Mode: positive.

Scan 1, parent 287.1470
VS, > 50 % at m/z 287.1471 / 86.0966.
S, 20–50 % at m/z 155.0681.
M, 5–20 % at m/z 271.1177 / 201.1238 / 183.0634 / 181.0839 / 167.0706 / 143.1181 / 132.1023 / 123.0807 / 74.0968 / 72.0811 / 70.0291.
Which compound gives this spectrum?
Low-mass fragments fit 143.1181 C7H15N2O+, 132.1023 C6H14NO2+, 86.0966 C5H12N+, 74.0968 C4H12N+, 72.0811 C4H10N+, 70.0291 C3H4NO+. Formula candidates: C10H19N6O4+ (score 0.17, explains 92%). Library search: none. Eluted at 2.1 min.

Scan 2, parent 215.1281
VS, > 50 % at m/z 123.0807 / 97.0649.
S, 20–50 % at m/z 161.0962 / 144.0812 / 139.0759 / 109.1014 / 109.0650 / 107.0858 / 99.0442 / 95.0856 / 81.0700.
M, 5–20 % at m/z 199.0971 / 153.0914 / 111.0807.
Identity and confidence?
Likely formula C11H18O4 ([M+H]+, ion C11H19O4+). Eluted at 2.0 min.
Peak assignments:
- 199.0971 C10H15O4+
- 161.0962 C11H13O+
- 153.0914 C9H13O2+
- 139.0759 C8H11O2+
- 111.0807 C7H11O+
- 109.1014 C8H13+
- 109.0650 C7H9O+
- 107.0858 C8H11+
- 99.0442 C5H7O2+
- 97.0649 C6H9O+
- 95.0856 C7H11+
- 81.0700 C6H9+

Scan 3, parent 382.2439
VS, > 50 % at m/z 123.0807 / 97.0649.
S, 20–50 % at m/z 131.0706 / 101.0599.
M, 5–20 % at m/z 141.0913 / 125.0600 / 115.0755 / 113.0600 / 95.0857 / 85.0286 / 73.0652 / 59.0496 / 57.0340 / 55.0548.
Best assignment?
Likely formula C17H32O8 ([M+NH4]+, ion C17H36NO8+). Eluted at 2.0 min.
Peak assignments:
- 141.0913 C8H13O2+
- 131.0706 C6H11O3+
- 125.0600 C7H9O2+
- 115.0755 C6H11O2+
- 113.0600 C6H9O2+
- 101.0599 C5H9O2+
- 97.0649 C6H9O+
- 95.0857 C7H11+
- 85.0286 C4H5O2+
- 73.0652 C4H9O+
- 59.0496 C3H7O+
- 57.0340 C3H5O+
- 55.0548 C4H7+

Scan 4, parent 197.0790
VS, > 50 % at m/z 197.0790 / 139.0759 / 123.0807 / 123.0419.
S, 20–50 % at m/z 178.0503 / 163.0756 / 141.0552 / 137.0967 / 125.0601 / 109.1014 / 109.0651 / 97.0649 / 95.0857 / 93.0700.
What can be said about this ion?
Tentative composition C8H14NaO4+. This ion alone may not settle the call. Eluted at 1.9 min.
Peak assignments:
- 197.0790 C8H14NaO4+ precursor
- 141.0552 C7H9O3+
- 139.0759 C8H11O2+
- 125.0601 C7H9O2+
- 123.0419 C5H8NaO2+
- 109.0651 C7H9O+
- 97.0649 C6H9O+
- 95.0857 C7H11+
- 93.0700 C7H9+

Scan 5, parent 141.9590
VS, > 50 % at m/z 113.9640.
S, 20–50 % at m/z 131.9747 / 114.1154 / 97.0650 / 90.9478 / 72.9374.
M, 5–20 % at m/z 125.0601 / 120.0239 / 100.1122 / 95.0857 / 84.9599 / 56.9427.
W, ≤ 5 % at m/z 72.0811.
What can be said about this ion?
Reads as inorganic or metal-containing ion. Eluted at 1.9 min.

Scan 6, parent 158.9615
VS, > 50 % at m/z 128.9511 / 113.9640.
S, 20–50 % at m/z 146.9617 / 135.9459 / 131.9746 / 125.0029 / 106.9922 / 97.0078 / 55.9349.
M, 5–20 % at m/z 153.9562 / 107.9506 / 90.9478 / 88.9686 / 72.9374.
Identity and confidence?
Reads as inorganic or metal-containing ion. Eluted at 2.0 min.

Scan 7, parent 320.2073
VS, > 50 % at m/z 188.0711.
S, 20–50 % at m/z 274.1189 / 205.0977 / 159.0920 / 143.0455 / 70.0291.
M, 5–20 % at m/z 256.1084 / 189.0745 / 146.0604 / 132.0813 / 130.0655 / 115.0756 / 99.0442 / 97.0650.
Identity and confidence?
Tentative composition C15H30NO6+. The call may need more than this one scan. Some main peaks are unassigned, so the spectrum may be mixed. Eluted at 2.1 min.

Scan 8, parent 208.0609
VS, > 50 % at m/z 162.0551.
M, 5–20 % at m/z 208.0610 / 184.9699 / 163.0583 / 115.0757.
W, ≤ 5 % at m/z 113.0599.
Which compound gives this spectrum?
Likely formula C10H9NO4 ([M+H]+, ion C10H10NO4+). Eluted at 1.8 min.
Peak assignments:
- 208.0610 C10H10NO4+ precursor
- 162.0551 C9H8NO2+

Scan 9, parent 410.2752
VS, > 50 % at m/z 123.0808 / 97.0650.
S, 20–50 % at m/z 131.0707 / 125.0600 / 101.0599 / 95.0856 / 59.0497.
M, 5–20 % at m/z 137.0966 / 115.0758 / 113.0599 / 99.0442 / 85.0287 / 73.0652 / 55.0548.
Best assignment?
Likely formula C19H36O8 ([M+NH4]+, ion C19H40NO8+). Eluted at 2.0 min.
Peak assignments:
- 131.0707 C6H11O3+
- 125.0600 C7H9O2+
- 115.0758 C6H11O2+
- 113.0599 C6H9O2+
- 101.0599 C5H9O2+
- 99.0442 C5H7O2+
- 97.0650 C6H9O+
- 95.0856 C7H11+
- 85.0287 C4H5O2+
- 73.0652 C4H9O+
- 59.0497 C3H7O+
- 55.0548 C4H7+

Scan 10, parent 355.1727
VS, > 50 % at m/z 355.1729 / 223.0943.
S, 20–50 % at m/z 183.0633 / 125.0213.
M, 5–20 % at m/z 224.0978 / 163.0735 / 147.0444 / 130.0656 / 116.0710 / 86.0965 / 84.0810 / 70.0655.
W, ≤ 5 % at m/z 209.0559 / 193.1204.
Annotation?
Low-mass fragments fit 130.0656 C9H8N+, 116.0710 C5H10NO2+, 86.0965 C5H12N+, 84.0810 C5H10N+, 70.0655 C4H8N+. No formula scored well. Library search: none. Eluted at 2.0 min.

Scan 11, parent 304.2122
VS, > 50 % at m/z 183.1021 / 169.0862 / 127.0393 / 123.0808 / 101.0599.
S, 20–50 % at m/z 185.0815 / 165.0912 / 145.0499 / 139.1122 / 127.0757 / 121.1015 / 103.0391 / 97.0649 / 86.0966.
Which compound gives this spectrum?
Tentative composition C15H30NO5+. This ion alone may not settle the call. Eluted at 2.1 min.
Peak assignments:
- 165.0912 C10H13O2+
- 145.0499 C6H9O4+
- 139.1122 C9H15O+
- 127.0757 C7H11O2+
- 127.0393 C6H7O3+
- 103.0391 C4H7O3+
- 101.0599 C5H9O2+
- 97.0649 C6H9O+
- 86.0966 C5H12N+

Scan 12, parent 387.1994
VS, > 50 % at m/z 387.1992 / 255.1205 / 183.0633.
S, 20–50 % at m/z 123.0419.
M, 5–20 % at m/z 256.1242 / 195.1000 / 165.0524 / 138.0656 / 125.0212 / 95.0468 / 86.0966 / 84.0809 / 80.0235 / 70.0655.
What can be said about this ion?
Low-mass fragments fit 86.0966 C5H12N+, 84.0809 C5H10N+, 70.0655 C4H8N+. No formula scored well. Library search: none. Eluted at 2.0 min.

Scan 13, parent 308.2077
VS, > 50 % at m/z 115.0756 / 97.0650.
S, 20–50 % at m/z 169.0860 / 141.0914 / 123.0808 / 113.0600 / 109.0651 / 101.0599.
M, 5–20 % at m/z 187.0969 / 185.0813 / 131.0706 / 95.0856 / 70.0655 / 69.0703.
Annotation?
Likely formula C14H26O6 ([M+NH4]+, ion C14H30NO6+). Eluted at 2.0 min.
Peak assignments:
- 169.0860 C9H13O3+
- 141.0914 C8H13O2+
- 131.0706 C6H11O3+
- 115.0756 C6H11O2+
- 113.0600 C6H9O2+
- 109.0651 C7H9O+
- 101.0599 C5H9O2+
- 97.0650 C6H9O+
- 95.0856 C7H11+
- 69.0703 C5H9+

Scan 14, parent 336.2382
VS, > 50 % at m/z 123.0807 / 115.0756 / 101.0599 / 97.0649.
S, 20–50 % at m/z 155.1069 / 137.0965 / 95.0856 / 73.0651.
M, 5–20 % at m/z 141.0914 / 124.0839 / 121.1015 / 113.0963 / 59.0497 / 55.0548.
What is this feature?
Likely formula C16H30O6 ([M+NH4]+, ion C16H34NO6+). Eluted at 1.9 min.
Peak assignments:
- 155.1069 C9H15O2+
- 141.0914 C8H13O2+
- 115.0756 C6H11O2+
- 113.0963 C7H13O+
- 101.0599 C5H9O2+
- 97.0649 C6H9O+
- 95.0856 C7H11+
- 73.0651 C4H9O+
- 59.0497 C3H7O+
- 55.0548 C4H7+

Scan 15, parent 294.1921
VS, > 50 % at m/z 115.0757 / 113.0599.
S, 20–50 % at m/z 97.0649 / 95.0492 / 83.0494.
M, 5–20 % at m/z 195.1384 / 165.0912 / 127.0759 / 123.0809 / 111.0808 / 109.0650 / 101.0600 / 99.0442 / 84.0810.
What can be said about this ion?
Tentative composition C13H28NO6+. Eluted at 2.1 min.
Peak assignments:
- 195.1384 C12H19O2+
- 165.0912 C10H13O2+
- 127.0759 C7H11O2+
- 115.0757 C6H11O2+
- 113.0599 C6H9O2+
- 111.0808 C7H11O+
- 109.0650 C7H9O+
- 101.0600 C5H9O2+
- 99.0442 C5H7O2+
- 97.0649 C6H9O+
- 95.0492 C6H7O+
- 83.0494 C5H7O+

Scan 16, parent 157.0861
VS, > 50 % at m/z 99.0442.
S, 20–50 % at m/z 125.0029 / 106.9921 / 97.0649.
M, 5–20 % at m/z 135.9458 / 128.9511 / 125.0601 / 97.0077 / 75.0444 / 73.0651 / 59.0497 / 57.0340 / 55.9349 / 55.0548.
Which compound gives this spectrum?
Tentative composition C8H13O3+. Eluted at 1.9 min.
Peak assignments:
- 125.0601 C7H9O2+
- 99.0442 C5H7O2+
- 97.0649 C6H9O+
- 75.0444 C3H7O2+
- 73.0651 C4H9O+
- 59.0497 C3H7O+
- 57.0340 C3H5O+
- 55.0548 C4H7+

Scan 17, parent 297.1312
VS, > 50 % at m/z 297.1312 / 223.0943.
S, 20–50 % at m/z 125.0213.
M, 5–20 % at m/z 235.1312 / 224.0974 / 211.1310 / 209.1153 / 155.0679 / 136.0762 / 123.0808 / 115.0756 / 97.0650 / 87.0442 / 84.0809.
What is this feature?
Precursor loses C3H2O3 to 211.1310. Low-mass fragments fit 136.0762 C8H10NO+, 115.0756 C6H11O2+, 97.0650 C6H9O+, 87.0442 C4H7O2+, 84.0809 C5H10N+. No formula scored well. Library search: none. Eluted at 2.1 min.

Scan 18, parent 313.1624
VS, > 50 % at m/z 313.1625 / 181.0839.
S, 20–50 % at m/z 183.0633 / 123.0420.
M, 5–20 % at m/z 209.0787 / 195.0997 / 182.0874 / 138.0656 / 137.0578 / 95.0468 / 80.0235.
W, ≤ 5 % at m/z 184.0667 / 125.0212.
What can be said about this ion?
Likely formula C14H26O6 ([M+Na]+, ion C14H26NaO6+). Eluted at 2.0 min.
Peak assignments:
- 313.1625 C14H26NaO6+ precursor
- 209.0787 C9H14NaO4+
- 195.0997 C9H16NaO3+
- 183.0633 C7H12NaO4+
- 181.0839 C8H14NaO3+
- 137.0578 C6H10NaO2+
- 125.0212 C4H6NaO3+
- 123.0420 C5H8NaO2+
- 95.0468 C4H8NaO+

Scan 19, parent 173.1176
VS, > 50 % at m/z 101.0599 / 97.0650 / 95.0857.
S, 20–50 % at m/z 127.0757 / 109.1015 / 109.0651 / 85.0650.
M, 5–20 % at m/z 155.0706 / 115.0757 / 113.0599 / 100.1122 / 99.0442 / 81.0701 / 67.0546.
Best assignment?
Likely formula C9H16O3 ([M+H]+, ion C9H17O3+). Eluted at 2.1 min.
Peak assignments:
- 127.0757 C7H11O2+
- 115.0757 C6H11O2+
- 113.0599 C6H9O2+
- 109.1015 C8H13+
- 109.0651 C7H9O+
- 101.0599 C5H9O2+
- 99.0442 C5H7O2+
- 97.0650 C6H9O+
- 95.0857 C7H11+
- 85.0650 C5H9O+
- 81.0701 C6H9+
- 67.0546 C5H7+

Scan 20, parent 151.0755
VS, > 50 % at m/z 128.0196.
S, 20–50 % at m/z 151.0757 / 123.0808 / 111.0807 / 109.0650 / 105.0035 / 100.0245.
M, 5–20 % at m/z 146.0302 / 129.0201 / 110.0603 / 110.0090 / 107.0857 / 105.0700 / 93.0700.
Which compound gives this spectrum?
Composition C9H11O2+; not identified further. Some main peaks are unassigned, so the spectrum may be mixed. Eluted at 2.2 min.

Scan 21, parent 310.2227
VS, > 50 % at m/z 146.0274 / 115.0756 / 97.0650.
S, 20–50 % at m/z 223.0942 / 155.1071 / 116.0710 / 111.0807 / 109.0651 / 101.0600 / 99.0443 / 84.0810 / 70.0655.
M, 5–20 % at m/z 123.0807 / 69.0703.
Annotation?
Tentative composition C14H32NO6+. Eluted at 2.1 min.
Peak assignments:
- 155.1071 C9H15O2+
- 115.0756 C6H11O2+
- 111.0807 C7H11O+
- 109.0651 C7H9O+
- 101.0600 C5H9O2+
- 99.0443 C5H7O2+
- 97.0650 C6H9O+
- 69.0703 C5H9+

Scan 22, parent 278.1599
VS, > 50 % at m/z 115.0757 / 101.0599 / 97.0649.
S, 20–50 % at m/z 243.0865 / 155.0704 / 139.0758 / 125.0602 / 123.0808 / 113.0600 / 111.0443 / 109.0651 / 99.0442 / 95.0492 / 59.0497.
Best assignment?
Tentative composition C12H24NO6+. Eluted at 2.1 min.
Peak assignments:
- 139.0758 C8H11O2+
- 125.0602 C7H9O2+
- 115.0757 C6H11O2+
- 113.0600 C6H9O2+
- 111.0443 C6H7O2+
- 109.0651 C7H9O+
- 101.0599 C5H9O2+
- 99.0442 C5H7O2+
- 97.0649 C6H9O+
- 95.0492 C6H7O+
- 59.0497 C3H7O+
Chance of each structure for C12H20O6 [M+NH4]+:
- COC1OC(C)C2OC(C)(C)OC2C1OC(C)=O 12%
- something else 88%

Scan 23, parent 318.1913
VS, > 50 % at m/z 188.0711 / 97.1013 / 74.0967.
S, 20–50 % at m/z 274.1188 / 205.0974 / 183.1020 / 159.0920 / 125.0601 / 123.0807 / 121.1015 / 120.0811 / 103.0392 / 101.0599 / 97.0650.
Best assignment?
Tentative composition C15H28NO6+. This scan alone may not settle the call. Eluted at 2.2 min.
Peak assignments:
- 183.1020 C10H15O3+
- 125.0601 C7H9O2+
- 120.0811 C8H10N+
- 103.0392 C4H7O3+
- 101.0599 C5H9O2+
- 97.1013 C7H13+
- 97.0650 C6H9O+
- 74.0967 C4H12N+

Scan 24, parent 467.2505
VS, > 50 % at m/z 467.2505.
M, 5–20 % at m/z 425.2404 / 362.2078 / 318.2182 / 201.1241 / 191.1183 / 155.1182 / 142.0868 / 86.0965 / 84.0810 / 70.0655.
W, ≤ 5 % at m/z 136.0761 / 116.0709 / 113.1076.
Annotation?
Tentative composition C22H35N4O7+. This scan alone may not settle the call. Eluted at 2.2 min.
Peak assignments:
- 467.2505 C22H35N4O7+ precursor
- 425.2404 C20H33N4O6+
- 362.2078 C19H28N3O4+
- 318.2182 C18H28N3O2+
- 201.1241 C9H17N2O3+
- 191.1183 C11H15N2O+
- 155.1182 C8H15N2O+
- 142.0868 C7H12NO2+
- 136.0761 C8H10NO+
- 116.0709 C5H10NO2+
- 113.1076 C6H13N2+
- 86.0965 C5H12N+
- 84.0810 C5H10N+
- 70.0655 C4H8N+

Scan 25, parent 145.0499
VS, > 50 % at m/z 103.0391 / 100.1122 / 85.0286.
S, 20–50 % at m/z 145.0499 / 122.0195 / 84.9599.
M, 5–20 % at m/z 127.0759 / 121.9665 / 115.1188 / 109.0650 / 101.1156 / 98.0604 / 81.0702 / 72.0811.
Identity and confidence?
Tentative composition C6H9O4+. Eluted at 2.1 min.

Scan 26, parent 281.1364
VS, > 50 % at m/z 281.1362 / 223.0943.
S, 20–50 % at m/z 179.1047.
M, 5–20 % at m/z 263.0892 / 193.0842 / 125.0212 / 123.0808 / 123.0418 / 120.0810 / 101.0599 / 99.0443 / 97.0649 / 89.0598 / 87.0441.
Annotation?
Low-mass fragments fit 120.0810 C8H10N+, 101.0599 C5H9O2+, 99.0443 C5H7O2+, 97.0649 C6H9O+, 89.0598 C4H9O2+, 87.0441 C4H7O2+. No formula scored well. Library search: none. Eluted at 1.9 min.

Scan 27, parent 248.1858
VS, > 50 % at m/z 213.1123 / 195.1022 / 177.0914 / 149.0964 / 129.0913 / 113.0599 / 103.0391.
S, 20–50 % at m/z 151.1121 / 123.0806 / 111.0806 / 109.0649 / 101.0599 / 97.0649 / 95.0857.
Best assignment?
Low-mass fragments fit 129.0913 C7H13O2+, 103.0391 C4H7O3+, 101.0599 C5H9O2+. No formula scored well. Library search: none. Eluted at 2.2 min.

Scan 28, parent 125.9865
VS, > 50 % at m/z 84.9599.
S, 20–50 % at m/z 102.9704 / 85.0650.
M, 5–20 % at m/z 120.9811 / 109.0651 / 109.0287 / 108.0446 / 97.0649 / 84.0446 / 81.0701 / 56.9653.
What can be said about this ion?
Likely calcium adduct ion: CaC3H4NO2+. Eluted at 2.0 min.

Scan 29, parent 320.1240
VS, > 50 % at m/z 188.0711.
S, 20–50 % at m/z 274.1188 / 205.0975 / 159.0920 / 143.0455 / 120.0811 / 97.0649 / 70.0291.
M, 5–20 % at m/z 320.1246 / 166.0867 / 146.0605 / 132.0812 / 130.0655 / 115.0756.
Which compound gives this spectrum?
Tentatively aspartyltryptophan, NC(CC(=O)O)C(=O)NC(Cc1c[nH]c2ccccc12)C(=O)O or a related isomer (C15H17N3O5, [M+H]+). Class: Carboxylic acids and derivatives. Eluted at 2.2 min.
Peak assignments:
- 320.1246 C15H18N3O5+ precursor
- 274.1188 C14H16N3O3+
- 205.0975 C11H13N2O2+
- 188.0711 C11H10NO2+
- 166.0867 C9H12NO2+
- 159.0920 C10H11N2+
- 146.0605 C9H8NO+
- 143.0455 C5H7N2O3+
- 132.0812 C9H10N+
- 130.0655 C9H8N+
- 120.0811 C8H10N+
- 115.0756 C6H11O2+
- 97.0649 C6H9O+
- 70.0291 C3H4NO+
Chance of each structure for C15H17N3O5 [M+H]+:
- aspartyltryptophan, NC(CC(=O)O)C(=O)NC(Cc1c[nH]c2ccccc12)C(=O)O 34%
- NC(CC(=O)NC(Cc1c[nH]c2ccccc12)C(=O)O)C(=O)O 3%
- something else 63%

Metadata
Organism or sample type: Mus musculus
Mass spectrometer: Q Exactive
Treatment: mono-colonized with Bacteroides uniformis
Material: feces
Dataset: Mono-Colonized GF Reporter Mice
Keywords: Germ-free, Mouse
